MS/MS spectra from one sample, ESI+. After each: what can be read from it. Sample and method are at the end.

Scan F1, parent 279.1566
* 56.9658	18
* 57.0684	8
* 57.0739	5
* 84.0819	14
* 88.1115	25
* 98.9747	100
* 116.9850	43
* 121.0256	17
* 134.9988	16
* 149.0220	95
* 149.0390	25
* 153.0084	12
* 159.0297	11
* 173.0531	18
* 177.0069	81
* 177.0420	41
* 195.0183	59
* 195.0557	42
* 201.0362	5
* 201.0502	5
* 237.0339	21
Small ions: 88.1115 C5H14N+, 84.0819 C5H10N+, 57.0684 C4H9+. Retention 529 s.

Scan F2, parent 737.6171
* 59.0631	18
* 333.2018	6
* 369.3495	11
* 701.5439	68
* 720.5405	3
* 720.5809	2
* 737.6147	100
Best ion formula, uncertain: C47H81N2O4+. Another ion of the same compound would help confirm this. Retention 531 s.

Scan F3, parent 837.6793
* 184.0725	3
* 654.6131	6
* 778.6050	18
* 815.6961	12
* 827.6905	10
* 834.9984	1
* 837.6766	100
Neutral losses: C3H9N to 778.6050. Likely the lipid SM 42:1;O2 (C47H95N2O6P, [M+Na]+). Confidence 0.81. Retention 514 s.

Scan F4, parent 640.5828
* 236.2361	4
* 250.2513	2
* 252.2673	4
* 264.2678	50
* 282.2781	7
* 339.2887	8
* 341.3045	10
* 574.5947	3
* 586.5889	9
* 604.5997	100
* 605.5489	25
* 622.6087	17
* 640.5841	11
Neutral losses: H2O + NH3 to 605.5489. Fragment formulas: 605.5489 C39H73O4+, 341.3045 C21H41O3+, 339.2887 C21H39O3+, 282.2781 C18H36NO+, 264.2678 C18H34N+, 252.2673 C17H34N+. The ion is C39H78NO5+. Some main peaks are unassigned, so the spectrum may be mixed. Retention 510 s.

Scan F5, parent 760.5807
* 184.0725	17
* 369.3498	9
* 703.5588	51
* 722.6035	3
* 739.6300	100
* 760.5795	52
Fragments: 703.5588 C40H80O7P+, 369.3498 C27H45+, 184.0725 C5H15NO4P+. Best ion formula, uncertain: C42H83NO8P+. Retention 530 s.

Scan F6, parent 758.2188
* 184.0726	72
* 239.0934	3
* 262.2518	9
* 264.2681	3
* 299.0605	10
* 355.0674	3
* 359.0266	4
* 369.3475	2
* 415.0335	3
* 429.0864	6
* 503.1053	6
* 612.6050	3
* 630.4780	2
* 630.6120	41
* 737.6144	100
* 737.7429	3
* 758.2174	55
Reads as siloxane background ion. A better scan would help confirm this. Confidence 0.93. Retention 519 s.

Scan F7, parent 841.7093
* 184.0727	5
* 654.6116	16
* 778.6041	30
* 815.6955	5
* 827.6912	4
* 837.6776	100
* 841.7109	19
Best ion formula, uncertain: C49H98N2O6P+. Some main peaks are unassigned, so the spectrum may be mixed. Retention 514 s.

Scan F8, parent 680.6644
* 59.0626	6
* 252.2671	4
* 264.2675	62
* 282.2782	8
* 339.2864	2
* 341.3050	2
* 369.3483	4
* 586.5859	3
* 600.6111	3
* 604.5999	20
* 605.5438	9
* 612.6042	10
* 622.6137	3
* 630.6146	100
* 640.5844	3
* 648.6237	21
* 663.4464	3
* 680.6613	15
Reads as inorganic or metal-containing ion. A better scan would help confirm this. Confidence 0.78. Retention 511 s.

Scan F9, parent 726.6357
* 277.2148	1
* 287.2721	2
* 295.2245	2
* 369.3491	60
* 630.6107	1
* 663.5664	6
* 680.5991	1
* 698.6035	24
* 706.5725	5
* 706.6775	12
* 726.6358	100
Neutral losses: C2H4 to 698.6035. Best ion formula, uncertain: C47H84NO4+. Confidence 0.61. Retention 511 s.

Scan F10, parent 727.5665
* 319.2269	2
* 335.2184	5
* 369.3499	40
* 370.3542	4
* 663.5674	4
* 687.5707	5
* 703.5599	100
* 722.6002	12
Best ion formula, uncertain: C47H76NaO4+. Another ion of the same compound would help confirm this. Retention 513 s.

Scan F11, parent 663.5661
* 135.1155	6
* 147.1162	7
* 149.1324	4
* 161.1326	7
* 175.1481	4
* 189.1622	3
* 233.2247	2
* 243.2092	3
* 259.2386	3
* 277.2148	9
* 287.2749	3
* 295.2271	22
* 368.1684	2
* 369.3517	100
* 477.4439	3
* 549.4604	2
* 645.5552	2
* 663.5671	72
Ion C45H75O3+, likely [M+H]+ of C45H74O3; structure open. Confidence 0.98. Retention 513 s.
Chance of each structure for C45H74O3 [M+H]+: CCCCCc1oc(CCCCCCC(=O)OC2CCC3(C)C(=CCC4C3CCC3(C)C(C(C)CCCC(C)C)CCC43)C2)c(C)c1C 0.14; other 0.86

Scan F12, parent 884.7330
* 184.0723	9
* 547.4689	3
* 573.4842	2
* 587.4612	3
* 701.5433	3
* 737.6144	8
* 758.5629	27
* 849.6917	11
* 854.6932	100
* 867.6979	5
Ion C55H98NO7+, likely [M+NH4]+ of C55H94O7; structure open. A better scan would help confirm this. Confidence 0.70. Retention 532 s.

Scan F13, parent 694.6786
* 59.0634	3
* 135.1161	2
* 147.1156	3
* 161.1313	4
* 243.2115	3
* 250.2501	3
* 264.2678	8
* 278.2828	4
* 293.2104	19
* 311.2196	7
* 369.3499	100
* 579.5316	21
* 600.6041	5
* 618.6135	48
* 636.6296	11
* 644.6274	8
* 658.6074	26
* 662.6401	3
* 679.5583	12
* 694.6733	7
Reads as inorganic or metal-containing ion. A better scan would help confirm this. Confidence 0.77. Retention 527 s.

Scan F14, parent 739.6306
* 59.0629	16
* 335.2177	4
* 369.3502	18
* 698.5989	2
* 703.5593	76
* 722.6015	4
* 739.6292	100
Best ion formula, uncertain: C47H83N2O4+. Another ion of the same compound would help confirm this. Retention 529 s.

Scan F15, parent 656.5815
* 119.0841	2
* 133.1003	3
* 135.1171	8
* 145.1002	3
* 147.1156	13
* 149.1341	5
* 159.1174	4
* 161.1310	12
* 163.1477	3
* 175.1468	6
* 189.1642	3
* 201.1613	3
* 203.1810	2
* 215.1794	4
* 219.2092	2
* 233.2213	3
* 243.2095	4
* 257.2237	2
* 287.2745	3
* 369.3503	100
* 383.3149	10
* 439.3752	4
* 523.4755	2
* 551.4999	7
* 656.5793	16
Best ion formula, uncertain: C39H78NO6+. A better scan would help confirm this. Some main peaks are unassigned, so the spectrum may be mixed. Retention 531 s.

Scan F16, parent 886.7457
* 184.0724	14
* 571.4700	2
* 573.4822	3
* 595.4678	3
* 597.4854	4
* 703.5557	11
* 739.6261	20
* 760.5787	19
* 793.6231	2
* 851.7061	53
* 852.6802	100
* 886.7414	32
Neutral losses: H2O + NH3 to 851.7061. The ion is C55H100NO7+. A better scan would help confirm this. Retention 530 s.

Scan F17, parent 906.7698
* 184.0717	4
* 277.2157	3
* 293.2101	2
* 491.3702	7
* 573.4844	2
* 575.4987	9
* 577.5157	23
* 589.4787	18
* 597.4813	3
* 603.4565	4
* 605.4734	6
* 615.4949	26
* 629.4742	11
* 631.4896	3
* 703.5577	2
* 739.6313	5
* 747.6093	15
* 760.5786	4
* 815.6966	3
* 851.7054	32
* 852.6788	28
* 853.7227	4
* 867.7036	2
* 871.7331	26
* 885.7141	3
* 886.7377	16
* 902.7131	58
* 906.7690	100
Neutral losses: H2O + NH3 to 871.7331. The ion is C55H104NO8+. A better scan would help confirm this. Retention 530 s.

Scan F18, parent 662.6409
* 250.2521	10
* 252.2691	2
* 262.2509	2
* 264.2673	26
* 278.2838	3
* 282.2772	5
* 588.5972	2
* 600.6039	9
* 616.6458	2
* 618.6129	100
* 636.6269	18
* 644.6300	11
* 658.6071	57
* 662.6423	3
Neutral losses: H2O to 644.6300. Fragment formulas: 644.6300 C43H82NO2+, 636.6269 C41H82NO3+, 618.6129 C41H80NO2+, 264.2673 C18H34N+. Best ion formula, uncertain: C43H84NO3+. Confidence 0.76. Retention 526 s.

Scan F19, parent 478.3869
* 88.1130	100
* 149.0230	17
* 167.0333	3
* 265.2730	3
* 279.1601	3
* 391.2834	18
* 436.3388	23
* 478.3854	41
Neutral losses: C3H6 to 436.3388. Best ion formula, uncertain: C29H52NO4+. Confidence 0.83. Retention 516 s.

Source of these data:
Sample metadata: run type: pooled QC
Data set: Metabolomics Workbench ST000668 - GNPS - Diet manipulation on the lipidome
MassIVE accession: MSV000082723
